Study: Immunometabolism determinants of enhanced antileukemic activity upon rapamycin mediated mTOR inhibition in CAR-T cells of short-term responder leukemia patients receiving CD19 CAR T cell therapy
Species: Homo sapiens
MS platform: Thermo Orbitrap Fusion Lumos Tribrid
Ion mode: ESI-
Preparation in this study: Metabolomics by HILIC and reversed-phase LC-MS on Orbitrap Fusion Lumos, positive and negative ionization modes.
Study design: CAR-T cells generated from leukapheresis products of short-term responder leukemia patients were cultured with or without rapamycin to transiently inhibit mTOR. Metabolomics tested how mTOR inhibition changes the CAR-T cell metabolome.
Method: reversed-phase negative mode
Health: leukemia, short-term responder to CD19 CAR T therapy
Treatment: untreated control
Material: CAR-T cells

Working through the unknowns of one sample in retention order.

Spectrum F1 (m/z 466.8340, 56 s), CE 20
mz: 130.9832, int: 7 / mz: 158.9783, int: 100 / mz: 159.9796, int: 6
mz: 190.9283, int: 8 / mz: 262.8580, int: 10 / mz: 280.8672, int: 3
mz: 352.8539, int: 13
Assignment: Likely inorganic or metal-containing ion. Estimated probability 0.65.

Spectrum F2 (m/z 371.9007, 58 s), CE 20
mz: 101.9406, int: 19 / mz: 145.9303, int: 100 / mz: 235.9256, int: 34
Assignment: Likely inorganic or metal-containing ion. Estimated probability 0.80.

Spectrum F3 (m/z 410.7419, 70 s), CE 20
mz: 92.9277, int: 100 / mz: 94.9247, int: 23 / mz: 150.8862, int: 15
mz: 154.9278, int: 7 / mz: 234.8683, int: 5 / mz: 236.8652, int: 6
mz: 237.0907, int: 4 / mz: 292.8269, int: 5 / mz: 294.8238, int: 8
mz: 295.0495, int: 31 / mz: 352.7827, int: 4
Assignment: Likely inorganic or metal-containing ion. Estimated probability 0.80.

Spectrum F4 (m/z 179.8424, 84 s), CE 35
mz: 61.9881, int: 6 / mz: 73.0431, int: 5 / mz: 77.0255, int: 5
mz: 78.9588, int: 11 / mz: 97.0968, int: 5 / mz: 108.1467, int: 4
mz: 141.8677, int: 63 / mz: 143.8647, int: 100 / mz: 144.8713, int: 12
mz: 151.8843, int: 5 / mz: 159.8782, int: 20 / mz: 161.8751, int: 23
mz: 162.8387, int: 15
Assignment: Likely inorganic or metal-containing ion. Estimated probability 0.80.

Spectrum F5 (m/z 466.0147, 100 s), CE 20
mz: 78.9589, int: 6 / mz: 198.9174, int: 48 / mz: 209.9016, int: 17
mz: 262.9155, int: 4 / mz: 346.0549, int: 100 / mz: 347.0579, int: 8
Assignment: Ion formula probably C10H15N5NaO11P2-. This ion alone may not settle the call.

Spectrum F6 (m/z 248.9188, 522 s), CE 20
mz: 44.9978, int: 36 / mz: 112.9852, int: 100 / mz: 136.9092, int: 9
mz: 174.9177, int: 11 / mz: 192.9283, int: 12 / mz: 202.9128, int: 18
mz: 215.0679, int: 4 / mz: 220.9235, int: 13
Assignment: Likely inorganic or metal-containing ion. Estimated probability 0.80.

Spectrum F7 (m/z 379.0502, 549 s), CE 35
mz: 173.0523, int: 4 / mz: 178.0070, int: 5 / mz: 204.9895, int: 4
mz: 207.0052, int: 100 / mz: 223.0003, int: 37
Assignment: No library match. No confident formula.

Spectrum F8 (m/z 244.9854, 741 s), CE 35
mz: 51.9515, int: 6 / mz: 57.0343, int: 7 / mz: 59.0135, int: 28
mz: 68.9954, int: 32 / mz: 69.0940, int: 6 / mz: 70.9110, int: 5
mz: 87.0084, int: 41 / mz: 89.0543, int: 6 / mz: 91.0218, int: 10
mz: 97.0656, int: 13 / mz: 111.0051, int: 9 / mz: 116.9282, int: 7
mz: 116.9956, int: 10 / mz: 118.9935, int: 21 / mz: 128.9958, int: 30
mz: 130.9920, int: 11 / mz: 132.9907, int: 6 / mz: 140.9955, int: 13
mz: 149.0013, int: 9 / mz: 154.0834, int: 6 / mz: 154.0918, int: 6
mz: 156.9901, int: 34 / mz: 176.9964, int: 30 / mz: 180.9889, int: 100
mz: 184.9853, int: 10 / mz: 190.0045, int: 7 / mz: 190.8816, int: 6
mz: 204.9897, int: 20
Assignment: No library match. No confident formula.

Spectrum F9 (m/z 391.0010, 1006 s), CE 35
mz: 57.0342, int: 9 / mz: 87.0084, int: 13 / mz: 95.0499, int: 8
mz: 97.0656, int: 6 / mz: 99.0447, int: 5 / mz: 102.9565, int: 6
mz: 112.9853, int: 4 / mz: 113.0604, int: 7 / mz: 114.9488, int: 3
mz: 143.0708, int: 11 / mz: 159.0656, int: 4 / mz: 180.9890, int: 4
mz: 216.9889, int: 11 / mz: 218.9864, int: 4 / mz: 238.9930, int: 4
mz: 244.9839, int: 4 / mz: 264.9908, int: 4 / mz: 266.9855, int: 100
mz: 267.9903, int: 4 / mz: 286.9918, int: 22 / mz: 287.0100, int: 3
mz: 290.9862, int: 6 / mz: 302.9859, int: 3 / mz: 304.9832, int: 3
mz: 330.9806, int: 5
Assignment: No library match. No confident formula.

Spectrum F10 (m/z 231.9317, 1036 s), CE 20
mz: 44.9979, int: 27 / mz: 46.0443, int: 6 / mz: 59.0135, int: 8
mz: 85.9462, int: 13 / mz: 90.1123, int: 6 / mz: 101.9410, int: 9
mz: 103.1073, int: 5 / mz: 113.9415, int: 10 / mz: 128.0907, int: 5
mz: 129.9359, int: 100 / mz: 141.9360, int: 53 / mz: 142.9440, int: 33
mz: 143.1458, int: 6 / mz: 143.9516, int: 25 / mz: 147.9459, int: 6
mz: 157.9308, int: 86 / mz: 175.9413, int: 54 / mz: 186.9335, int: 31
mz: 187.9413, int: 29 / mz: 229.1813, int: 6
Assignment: Likely inorganic or metal-containing ion. Estimated probability 0.80.

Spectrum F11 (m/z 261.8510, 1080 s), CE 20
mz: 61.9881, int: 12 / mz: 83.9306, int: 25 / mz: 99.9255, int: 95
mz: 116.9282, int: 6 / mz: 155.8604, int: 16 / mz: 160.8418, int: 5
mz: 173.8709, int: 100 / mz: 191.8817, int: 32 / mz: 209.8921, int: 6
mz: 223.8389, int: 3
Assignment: Likely inorganic or metal-containing ion. Estimated probability 0.80.

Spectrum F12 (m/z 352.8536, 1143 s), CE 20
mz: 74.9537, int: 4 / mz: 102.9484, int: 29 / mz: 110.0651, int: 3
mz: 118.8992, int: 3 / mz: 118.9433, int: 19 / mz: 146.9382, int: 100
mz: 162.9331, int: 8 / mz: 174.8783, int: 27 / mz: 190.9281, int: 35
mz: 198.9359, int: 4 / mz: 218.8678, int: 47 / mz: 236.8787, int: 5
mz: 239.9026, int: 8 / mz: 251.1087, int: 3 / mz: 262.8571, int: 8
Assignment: Likely inorganic or metal-containing ion. Estimated probability 0.80.

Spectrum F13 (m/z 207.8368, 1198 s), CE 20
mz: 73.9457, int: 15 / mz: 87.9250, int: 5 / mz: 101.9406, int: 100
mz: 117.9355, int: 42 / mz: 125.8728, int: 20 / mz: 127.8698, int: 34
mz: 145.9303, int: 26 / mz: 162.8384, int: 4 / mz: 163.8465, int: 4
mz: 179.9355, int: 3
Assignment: Likely inorganic or metal-containing ion. Estimated probability 0.80. The spectrum may be mixed.
